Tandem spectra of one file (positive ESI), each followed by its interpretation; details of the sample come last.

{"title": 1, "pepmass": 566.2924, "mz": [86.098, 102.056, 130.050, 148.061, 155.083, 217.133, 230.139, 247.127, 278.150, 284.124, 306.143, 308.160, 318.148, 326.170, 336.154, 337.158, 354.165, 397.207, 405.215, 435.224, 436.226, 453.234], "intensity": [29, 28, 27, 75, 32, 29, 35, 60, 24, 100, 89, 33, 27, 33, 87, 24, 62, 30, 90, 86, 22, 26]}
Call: Tentative composition C28H37N8O5+. What was isolated is the M+1 isotope of that ion. RT = 3.9 min

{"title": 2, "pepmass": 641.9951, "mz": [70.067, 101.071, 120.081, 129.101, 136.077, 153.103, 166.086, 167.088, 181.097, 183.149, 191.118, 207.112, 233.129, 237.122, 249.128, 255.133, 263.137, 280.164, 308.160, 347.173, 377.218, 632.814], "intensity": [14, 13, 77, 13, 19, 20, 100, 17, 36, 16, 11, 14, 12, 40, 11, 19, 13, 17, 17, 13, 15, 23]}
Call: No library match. Formula: undetermined. Fragments with one fitting formula: 153.103 C8H13N2O+, 120.081 C8H10N+, 101.071 C4H9N2O+. RT = 3.9 min

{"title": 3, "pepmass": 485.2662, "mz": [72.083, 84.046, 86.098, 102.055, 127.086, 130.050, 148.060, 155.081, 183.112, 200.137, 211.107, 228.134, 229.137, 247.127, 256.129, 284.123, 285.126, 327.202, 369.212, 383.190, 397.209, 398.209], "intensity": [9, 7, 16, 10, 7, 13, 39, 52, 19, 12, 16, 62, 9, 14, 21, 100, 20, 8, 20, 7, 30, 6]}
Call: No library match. Formula: undetermined. Fragments with one fitting formula: 130.050 C5H8NO3+, 102.055 C4H8NO2+. RT = 3.9 min

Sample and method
Source given for the study: food metagenome
MS platform: maXis
Sample: material: food and beverage; method: C18 RP-UHPLC, Bruker maXis Impact Q-TOF, positive mode LC-MS/MS; extract: ethanol
Data set: Global Foodomics dataset 3500
Accession: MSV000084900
